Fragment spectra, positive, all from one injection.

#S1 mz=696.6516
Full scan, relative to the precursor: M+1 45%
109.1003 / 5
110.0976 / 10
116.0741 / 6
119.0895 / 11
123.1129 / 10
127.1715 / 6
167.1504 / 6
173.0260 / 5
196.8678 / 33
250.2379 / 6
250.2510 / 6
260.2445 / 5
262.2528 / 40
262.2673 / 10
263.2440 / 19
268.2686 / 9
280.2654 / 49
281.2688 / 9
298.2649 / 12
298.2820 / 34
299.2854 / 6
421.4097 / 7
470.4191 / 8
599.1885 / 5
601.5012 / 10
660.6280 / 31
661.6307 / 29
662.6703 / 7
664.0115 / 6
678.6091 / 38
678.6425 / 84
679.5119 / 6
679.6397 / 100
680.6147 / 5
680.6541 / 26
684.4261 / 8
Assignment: Best ion formula, uncertain: C43H86NO5+. This scan alone may not settle the call. It comes off at 6.0 min. CE 20.

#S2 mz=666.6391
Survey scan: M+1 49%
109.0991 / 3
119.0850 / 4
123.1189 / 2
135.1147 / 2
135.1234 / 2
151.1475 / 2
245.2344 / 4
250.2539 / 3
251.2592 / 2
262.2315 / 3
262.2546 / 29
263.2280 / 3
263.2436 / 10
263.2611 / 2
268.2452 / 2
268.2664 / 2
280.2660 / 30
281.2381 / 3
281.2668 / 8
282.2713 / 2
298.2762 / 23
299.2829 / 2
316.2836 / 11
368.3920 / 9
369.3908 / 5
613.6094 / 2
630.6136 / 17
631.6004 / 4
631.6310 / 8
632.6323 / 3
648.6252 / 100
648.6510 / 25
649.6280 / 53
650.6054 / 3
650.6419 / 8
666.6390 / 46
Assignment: Composition C42H84NO4+; not identified further. This scan alone may not settle the call. It comes off at 6.0 min. CE 20.

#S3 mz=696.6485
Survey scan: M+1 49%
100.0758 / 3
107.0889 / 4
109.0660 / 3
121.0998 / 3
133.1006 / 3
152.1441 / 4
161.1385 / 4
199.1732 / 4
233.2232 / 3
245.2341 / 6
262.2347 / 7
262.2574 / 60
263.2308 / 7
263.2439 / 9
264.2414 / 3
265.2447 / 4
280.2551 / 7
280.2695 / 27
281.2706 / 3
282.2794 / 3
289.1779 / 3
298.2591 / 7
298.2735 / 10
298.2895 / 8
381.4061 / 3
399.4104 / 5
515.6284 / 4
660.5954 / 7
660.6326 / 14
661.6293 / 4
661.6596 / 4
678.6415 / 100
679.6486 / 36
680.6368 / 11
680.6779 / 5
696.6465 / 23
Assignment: A weak lead: Cer 43:1;O4, C43H85NO5, [M+H]+. This scan alone may not settle the call. It comes off at 5.9 min. CE 20.
Annotated peaks: m/z 152.1441 C10H18N+; m/z 298.2735 C18H36NO2+; m/z 660.6326 C43H82NO3+ loss of 2 H2O; m/z 678.6415 C43H84NO4+ loss of H2O; m/z 696.6465 C43H86NO5+ precursor

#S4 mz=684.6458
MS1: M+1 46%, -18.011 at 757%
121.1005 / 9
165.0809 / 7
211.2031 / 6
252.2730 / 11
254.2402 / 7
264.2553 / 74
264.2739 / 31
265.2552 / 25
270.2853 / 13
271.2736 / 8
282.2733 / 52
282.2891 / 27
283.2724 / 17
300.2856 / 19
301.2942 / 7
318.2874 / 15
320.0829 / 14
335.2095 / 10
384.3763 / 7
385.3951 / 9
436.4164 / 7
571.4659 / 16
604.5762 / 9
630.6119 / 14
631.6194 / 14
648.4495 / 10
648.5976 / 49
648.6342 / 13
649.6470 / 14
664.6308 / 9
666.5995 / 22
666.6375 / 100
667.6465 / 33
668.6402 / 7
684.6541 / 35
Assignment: A weak lead: Cer 42:0;O4, C42H85NO5, [M+H]+. Much of the strong signal is not assigned to this ion. It comes off at 5.9 min. CE 20.

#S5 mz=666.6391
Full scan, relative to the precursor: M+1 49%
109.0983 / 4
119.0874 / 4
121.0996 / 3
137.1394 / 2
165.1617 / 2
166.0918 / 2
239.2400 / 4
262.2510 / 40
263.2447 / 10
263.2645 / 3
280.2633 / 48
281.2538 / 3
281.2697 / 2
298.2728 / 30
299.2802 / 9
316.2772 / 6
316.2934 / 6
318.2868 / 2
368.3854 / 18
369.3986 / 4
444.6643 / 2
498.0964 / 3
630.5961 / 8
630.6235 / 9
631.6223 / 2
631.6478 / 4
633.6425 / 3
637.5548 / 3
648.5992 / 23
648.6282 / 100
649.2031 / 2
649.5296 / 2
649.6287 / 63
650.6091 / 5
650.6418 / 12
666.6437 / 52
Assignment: Ion C42H84NO4+, likely [M+H]+ of C42H83NO4; structure open. This scan alone may not settle the call. It comes off at 6.0 min. CE 20.
Annotated peaks: m/z 280.2633 C18H34NO+; m/z 298.2728 C18H36NO2+; m/z 648.6282 C42H82NO3+ loss of H2O; m/z 650.6091 C41H80NO4+ loss of CH4; m/z 666.6437 C42H84NO4+ precursor

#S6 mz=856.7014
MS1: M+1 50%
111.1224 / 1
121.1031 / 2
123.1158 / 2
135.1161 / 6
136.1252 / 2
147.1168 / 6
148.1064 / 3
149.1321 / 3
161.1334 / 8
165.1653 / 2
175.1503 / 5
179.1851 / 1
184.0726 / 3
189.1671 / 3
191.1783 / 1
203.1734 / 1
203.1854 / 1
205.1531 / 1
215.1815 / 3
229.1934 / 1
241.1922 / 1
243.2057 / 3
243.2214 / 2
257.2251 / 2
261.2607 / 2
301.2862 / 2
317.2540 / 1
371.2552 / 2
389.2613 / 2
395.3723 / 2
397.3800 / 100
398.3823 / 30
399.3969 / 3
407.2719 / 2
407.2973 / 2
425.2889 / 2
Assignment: Composition C53H94NO7+; not identified further. This scan alone may not settle the call. It comes off at 5.9 min. CE 20.

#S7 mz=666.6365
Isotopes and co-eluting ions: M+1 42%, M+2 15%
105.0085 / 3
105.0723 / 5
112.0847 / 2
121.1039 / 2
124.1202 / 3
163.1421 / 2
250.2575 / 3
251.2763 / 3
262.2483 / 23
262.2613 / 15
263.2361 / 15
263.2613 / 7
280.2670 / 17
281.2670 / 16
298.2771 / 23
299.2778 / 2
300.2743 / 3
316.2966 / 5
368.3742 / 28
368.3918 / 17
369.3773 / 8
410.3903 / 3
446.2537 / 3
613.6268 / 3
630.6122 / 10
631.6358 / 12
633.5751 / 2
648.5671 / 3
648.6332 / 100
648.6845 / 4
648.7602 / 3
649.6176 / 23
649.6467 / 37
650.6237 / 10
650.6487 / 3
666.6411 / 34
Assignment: Composition C42H84NO4+; not identified further. This scan alone may not settle the call. It comes off at 6.0 min. CE 20.

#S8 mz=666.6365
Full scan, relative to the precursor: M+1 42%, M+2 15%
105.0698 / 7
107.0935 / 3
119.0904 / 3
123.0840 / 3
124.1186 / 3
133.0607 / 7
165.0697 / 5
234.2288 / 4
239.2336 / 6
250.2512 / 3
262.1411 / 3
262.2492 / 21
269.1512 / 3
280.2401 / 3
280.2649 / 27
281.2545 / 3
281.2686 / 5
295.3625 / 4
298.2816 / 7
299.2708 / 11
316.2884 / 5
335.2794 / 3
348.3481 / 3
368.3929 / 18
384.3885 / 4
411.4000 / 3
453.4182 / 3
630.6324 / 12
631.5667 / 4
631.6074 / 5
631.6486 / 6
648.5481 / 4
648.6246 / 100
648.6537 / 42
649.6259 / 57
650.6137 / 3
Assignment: Composition C42H84NO4+; not identified further. It comes off at 6.0 min. CE 20.

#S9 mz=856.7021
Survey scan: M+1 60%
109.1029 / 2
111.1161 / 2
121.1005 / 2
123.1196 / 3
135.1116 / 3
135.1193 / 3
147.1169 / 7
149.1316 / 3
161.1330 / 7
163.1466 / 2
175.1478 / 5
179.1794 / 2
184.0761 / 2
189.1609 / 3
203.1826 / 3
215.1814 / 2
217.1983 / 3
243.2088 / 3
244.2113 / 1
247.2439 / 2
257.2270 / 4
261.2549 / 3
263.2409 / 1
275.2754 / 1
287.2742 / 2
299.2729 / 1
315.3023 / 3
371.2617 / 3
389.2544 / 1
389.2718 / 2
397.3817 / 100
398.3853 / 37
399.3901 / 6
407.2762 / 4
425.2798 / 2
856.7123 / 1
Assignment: CCCCCC=CCC=CCCCCCCCC(=O)OCC1OC(OC2CCC3(C)C(=CCC4C3CCC3(C)C(C(C)CCC(CC)C(C)C)CCC43)C2)C(O)C(O)C1O or a close isomer (C53H90O7, [M+NH4]+). Class: Steroids and steroid derivatives. This scan alone may not settle the call. It comes off at 6.0 min. CE 20.
Structure candidates for C53H90O7 [M+NH4]+, most likely first: CCCCCC=CCC=CCCCCCCCC(=O)OCC1OC(OC2CCC3(C)C(=CCC4C3CCC3(C)C(C(C)CCC(CC)C(C)C)CCC43)C2)C(O)C(O)C1O, p=0.26; CCCCCCC=CCC=CCCCCCCC(=O)OCC1OC(OC2CCC3(C)C(=CCC4C3CCC3(C)C(C(C)CCC(CC)C(C)C)CCC43)C2)C(O)C(O)C1O, p=0.04; CCCCCCC=CCC=CCCCCCCCC(=O)OCC1OC(OC2CCC3(C)C(=CCC4C3CCC3(C)C(C(C)CCC(C)C(C)C)CCC43)C2)C(O)C(O)C1O, p=0.04; not listed, p=0.66
Annotated peaks: m/z 147.1169 C11H15+; m/z 161.1330 C12H17+; m/z 175.1478 C13H19+; m/z 397.3817 C29H49+; m/z 856.7123 C53H94NO7+ precursor

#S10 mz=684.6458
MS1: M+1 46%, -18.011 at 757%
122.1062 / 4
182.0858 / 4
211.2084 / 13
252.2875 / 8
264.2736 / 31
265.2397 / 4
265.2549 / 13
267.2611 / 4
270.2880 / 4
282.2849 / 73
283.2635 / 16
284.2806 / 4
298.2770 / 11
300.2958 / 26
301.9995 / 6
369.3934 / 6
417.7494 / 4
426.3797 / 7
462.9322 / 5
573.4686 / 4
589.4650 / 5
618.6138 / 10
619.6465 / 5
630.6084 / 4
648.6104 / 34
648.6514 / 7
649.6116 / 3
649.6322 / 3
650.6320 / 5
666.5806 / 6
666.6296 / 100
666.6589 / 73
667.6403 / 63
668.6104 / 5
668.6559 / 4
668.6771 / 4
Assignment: Best ion formula, uncertain: C42H86NO5+. This scan alone may not settle the call. Much of the strong signal is not assigned to this ion. It comes off at 5.9 min. CE 20.

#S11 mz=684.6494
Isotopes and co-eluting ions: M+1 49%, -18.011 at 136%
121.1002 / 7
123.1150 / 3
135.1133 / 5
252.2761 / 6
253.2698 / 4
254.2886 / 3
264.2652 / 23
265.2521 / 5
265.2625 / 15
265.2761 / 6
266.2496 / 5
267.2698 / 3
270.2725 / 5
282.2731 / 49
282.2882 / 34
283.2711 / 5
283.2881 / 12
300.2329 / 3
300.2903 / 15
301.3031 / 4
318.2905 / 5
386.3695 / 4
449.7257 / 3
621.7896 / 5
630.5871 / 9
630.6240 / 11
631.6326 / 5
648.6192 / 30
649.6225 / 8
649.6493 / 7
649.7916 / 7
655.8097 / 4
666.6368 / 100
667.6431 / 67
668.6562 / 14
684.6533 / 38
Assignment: Ion C42H86NO5+, likely [M+H]+ of C42H85NO5; structure open. Class: Sphingolipids. This scan alone may not settle the call. It comes off at 5.9 min. CE 20.
Annotated peaks: m/z 265.2521 C18H33O+; m/z 300.2903 C18H38NO2+; m/z 666.6368 C42H84NO4+ loss of H2O; m/z 684.6533 C42H86NO5+ precursor

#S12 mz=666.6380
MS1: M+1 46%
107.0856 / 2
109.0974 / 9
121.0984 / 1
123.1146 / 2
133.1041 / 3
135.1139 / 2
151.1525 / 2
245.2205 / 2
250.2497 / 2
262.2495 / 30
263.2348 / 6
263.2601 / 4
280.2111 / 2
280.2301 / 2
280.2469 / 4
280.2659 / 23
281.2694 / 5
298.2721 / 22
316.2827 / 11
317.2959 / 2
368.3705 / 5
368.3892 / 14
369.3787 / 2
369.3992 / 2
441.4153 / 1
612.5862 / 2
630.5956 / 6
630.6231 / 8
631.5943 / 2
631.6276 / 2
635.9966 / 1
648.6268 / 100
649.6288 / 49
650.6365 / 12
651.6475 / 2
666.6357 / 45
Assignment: Composition C42H84NO4+; not identified further. This scan alone may not settle the call. It comes off at 5.9 min. CE 20.

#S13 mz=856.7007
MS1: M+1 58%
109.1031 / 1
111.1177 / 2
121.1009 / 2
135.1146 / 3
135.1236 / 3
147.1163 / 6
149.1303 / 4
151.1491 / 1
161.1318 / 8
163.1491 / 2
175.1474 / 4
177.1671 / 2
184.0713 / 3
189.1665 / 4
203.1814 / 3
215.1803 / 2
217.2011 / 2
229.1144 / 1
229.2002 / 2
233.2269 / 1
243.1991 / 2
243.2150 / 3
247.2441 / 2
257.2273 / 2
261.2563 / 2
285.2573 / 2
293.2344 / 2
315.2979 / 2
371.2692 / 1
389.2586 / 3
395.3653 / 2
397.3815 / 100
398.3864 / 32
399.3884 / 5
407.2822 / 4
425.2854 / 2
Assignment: [M+NH4]+ of C53H90O7; a weak lead is CCCCCC=CCC=CCCCCCCCC(=O)OCC1OC(OC2CCC3(C)C(=CCC4C3CCC3(C)C(C(C)CCC(CC)C(C)C)CCC43)C2)C(O)C(O)C1O or something close to it. Class: Steroids and steroid derivatives. It comes off at 6.0 min. CE 20.
Structure candidates for C53H90O7 [M+NH4]+, most likely first: CCCCCC=CCC=CCCCCCCCC(=O)OCC1OC(OC2CCC3(C)C(=CCC4C3CCC3(C)C(C(C)CCC(CC)C(C)C)CCC43)C2)C(O)C(O)C1O, p=0.63; CCCCCC=CCC=CCCCCCCCC(=O)OC1C(O)C(CO)OC(OC2CCC3(C)C(=CCC4C3CCC3(C)C(C(C)CCC(CC)C(C)C)CCC43)C2)C1O, p=0.09; not listed, p=0.28
Annotated peaks: m/z 147.1163 C11H15+; m/z 161.1318 C12H17+; m/z 397.3815 C29H49+

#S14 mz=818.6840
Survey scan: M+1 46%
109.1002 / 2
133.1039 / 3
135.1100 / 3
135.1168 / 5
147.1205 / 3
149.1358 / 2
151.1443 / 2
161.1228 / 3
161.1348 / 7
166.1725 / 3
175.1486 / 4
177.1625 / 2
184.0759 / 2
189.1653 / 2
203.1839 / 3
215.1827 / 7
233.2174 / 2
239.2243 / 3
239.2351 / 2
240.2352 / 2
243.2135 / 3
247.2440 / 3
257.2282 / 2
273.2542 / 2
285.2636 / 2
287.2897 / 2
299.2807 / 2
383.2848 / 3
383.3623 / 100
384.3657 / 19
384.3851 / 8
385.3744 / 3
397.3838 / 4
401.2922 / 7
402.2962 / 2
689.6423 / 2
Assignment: Composition C50H92NO7+; not identified further. This scan alone may not settle the call. Much of the strong signal is not assigned to this ion. It comes off at 6.0 min. CE 20.

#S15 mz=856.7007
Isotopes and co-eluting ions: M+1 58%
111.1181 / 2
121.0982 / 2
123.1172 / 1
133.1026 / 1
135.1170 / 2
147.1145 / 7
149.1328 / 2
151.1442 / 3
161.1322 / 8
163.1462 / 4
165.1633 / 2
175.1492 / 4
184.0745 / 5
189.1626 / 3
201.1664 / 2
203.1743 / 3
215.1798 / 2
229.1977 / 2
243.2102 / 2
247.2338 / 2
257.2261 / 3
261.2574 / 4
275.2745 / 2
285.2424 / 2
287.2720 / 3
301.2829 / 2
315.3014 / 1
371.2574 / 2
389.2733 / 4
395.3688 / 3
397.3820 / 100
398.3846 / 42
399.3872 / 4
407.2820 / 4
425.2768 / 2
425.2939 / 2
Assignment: [M+NH4]+ of C53H90O7; a weak lead is CCCCCC=CCC=CCCCCCCCC(=O)OCC1OC(OC2CCC3(C)C(=CCC4C3CCC3(C)C(C(C)CCC(CC)C(C)C)CCC43)C2)C(O)C(O)C1O or something close to it. Class: Steroids and steroid derivatives. It comes off at 6.0 min. CE 20.
Structure candidates for C53H90O7 [M+NH4]+, most likely first: CCCCCC=CCC=CCCCCCCCC(=O)OCC1OC(OC2CCC3(C)C(=CCC4C3CCC3(C)C(C(C)CCC(CC)C(C)C)CCC43)C2)C(O)C(O)C1O, p=0.63; CCCCCC=CCC=CCCCCCCCC(=O)OC1C(O)C(CO)OC(OC2CCC3(C)C(=CCC4C3CCC3(C)C(C(C)CCC(CC)C(C)C)CCC43)C2)C1O, p=0.09; not listed, p=0.28
Annotated peaks: m/z 161.1322 C12H17+; m/z 175.1492 C13H19+; m/z 397.3820 C29H49+

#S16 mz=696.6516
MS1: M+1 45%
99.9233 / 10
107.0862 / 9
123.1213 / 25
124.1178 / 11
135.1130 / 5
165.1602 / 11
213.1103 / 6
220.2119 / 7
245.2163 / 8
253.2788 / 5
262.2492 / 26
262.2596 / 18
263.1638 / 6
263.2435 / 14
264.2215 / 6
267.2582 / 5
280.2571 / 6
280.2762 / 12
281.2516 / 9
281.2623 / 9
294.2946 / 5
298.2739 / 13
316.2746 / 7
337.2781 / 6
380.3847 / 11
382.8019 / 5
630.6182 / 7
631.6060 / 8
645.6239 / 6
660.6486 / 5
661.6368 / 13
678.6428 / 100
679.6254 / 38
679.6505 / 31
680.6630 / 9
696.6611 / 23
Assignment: A weak lead: Cer 43:1;O4, C43H85NO5, [M+H]+. It comes off at 6.0 min. CE 20.
Annotated peaks: m/z 107.0862 C8H11+; m/z 263.1638 C16H23O3+; m/z 298.2739 C18H36NO2+; m/z 630.6182 C42H80NO2+ loss of CH6O3; m/z 631.6060 C42H79O3+ loss of CH7NO2; m/z 678.6428 C43H84NO4+ loss of H2O; m/z 679.6254 C43H83O5+ loss of NH3

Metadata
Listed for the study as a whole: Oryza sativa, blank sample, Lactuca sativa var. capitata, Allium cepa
Instrument: Waters Xevo G2 Q-Tof
Sample: cultivar: Steady classic; tissue: leaf, stem; growth med: soil (Bonsol II, promix and vermiculite); organism: Lactuca sativa var. capitata
Project: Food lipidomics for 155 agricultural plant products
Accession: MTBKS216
